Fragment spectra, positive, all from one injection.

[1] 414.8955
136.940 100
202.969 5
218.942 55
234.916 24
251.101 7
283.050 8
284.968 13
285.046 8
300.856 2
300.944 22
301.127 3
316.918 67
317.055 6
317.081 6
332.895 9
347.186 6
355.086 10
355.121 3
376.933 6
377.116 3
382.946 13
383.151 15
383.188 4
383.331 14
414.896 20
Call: Likely inorganic or metal-containing ion. Estimated probability 0.80. Observed at 28 s.

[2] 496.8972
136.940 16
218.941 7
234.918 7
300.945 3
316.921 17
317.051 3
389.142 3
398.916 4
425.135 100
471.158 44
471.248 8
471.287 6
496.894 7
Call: Likely inorganic or metal-containing ion. Estimated probability 0.80. Observed at 28 s.

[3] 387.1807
105.070 100 C8H9+
119.049 4 C8H7O+
121.064 11 C8H9O+
147.064 3
267.120 4
331.044 2
331.152 3
331.205 3
369.169 2
387.178 91 C22H27O6+ (precursor)
Call: C22H27O6+; most likely C22H26O6 as [M+H]+. No structure assigned. Estimated probability 0.89. Observed at 30 s.
Structure candidates for C22H26O6 [M+H]+, most likely first: Cc1ccc(C2OC3COC(c4ccc(C)cc4)OC3C(C(O)CO)O2)cc1, p=51% | Cc1ccc(C2OCC(C3OC(c4ccc(C)cc4)OC3C(O)CO)O2)cc1, p=5% | Cc1ccc(C2OCC(C(O)C(O)C3COC(c4ccc(C)cc4)O3)O2)cc1, p=4% | not listed, p=40%

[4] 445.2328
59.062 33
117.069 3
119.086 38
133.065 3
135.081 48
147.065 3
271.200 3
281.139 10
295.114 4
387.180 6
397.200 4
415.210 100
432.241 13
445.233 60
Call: Composition C24H33N2O6+; not identified further. Another ion of the same compound would help confirm this. Observed at 33 s.

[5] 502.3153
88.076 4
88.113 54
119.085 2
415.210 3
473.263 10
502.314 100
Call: Small ions: 88.113 C5H14N+, 88.076 C4H10NO+. Tentative formulas, best first: C29H44NO6+ 0.37. Observed at 36 s.

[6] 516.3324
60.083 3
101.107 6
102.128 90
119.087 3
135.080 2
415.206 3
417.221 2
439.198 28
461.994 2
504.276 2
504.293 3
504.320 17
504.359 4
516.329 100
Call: Small ions: 102.128 C6H16N+, 101.107 C5H13N2+. Observed at 38 s.

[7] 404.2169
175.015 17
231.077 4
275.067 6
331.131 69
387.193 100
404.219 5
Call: Precursor loses NH3 to 387.193. Tentative formulas, best first: C24H31NNaO3+ 0.09. Observed at 45 s.

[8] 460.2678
107.086 2
119.086 69 C9H11+
129.055 2
133.065 2
135.081 23 C9H11O+
147.065 2
281.138 12 C15H21O5+
295.118 2
331.130 4
387.191 4
415.212 92 C24H31O6+ (C2H7N lost)
460.269 100 C26H38NO6+ (precursor)
Call: Ion formula probably C26H38NO6+. Estimated probability 0.59. Observed at 45 s.

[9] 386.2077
83.050 7 C5H7O+
175.015 5 C6H8O4P+
227.046 3
257.056 9 C11H14O5P+
313.120 93 C15H22O5P+ (C4H11N lost)
369.183 100 C19H30O5P+ (NH3 lost)
386.209 12 C19H33NO5P+ (precursor)
Call: Ion formula probably C19H33NO5P+. Estimated probability 0.57. Observed at 47 s.

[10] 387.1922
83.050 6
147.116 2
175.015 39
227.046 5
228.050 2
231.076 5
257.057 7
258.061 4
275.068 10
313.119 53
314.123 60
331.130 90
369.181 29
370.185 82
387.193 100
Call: Precursor loses H2O to 369.181, C4H8 to 331.130. Small ions: 83.050 C5H7O+. Observed at 48 s.

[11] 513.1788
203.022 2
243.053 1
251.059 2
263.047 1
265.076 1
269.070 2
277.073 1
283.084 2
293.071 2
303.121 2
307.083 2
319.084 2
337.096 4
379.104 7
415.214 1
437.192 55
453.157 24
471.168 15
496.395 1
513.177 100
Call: Precursor loses C2H2O to 471.168, C2H4O2 to 453.157. Observed at 52 s.

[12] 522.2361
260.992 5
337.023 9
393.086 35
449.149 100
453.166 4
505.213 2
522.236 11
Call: Tentative formulas, best first: C23H40NO10S+ 0.54. If C23H40NO10S+: peaks explained: 449.149 C19H29O10S+, 393.086 C15H21O10S+, 337.023 C11H13O10S+, 260.992 C5H9O10S+. Observed at 54 s.

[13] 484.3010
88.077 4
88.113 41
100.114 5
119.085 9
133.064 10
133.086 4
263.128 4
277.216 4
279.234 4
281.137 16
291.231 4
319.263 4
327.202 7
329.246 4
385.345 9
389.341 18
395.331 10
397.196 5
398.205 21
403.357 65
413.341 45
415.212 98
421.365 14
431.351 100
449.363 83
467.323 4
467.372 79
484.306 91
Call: Small ions: 119.085 C9H11+, 88.113 C5H14N+. Observed at 58 s.

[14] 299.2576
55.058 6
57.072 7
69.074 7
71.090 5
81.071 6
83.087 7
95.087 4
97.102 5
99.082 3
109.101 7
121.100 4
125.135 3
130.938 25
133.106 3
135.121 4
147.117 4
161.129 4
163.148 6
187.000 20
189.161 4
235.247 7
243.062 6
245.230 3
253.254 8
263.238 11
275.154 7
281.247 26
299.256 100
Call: Composition C18H35O3+; not identified further. This scan alone may not settle the call. Observed at 60 s.

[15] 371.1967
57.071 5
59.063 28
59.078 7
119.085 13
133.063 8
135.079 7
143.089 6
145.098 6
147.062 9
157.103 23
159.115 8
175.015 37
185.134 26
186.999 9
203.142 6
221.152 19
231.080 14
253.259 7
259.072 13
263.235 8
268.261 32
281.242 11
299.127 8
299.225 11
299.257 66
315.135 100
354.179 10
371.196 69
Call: Precursor loses C4H8 to 315.135. Small ions: 119.085 C9H11+. Observed at 60 s.

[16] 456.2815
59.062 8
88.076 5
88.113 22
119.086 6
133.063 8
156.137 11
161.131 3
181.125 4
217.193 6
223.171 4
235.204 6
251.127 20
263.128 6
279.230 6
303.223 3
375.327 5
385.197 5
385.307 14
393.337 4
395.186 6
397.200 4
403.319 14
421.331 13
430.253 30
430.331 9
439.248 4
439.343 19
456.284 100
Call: Small ions: 119.086 C9H11+, 88.113 C5H14N+, 88.076 C4H10NO+. Observed at 61 s.

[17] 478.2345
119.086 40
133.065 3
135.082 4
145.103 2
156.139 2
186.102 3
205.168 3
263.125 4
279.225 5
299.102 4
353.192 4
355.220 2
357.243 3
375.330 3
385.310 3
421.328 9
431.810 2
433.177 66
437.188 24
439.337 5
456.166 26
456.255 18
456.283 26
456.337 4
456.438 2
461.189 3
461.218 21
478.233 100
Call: Precursor loses C2H7N to 433.177. Small ions: 119.086 C9H11+. Observed at 62 s.

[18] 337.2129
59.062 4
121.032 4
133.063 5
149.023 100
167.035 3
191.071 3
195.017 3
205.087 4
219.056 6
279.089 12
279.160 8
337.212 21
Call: Tentative formulas, best first: C18H29N2O4+ 0.16. Observed at 65 s.

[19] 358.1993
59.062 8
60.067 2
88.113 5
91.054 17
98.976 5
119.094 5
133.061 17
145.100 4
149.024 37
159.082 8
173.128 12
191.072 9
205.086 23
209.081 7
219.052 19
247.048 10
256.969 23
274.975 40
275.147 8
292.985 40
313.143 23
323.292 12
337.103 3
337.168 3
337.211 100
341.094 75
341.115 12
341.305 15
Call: Precursor loses C2H7N to 313.143. Small ions: 91.054 C7H7+. Possible markers: 91.054 (benzyl or tropylium). Observed at 65 s.

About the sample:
Sample: run type: pooled QC
Data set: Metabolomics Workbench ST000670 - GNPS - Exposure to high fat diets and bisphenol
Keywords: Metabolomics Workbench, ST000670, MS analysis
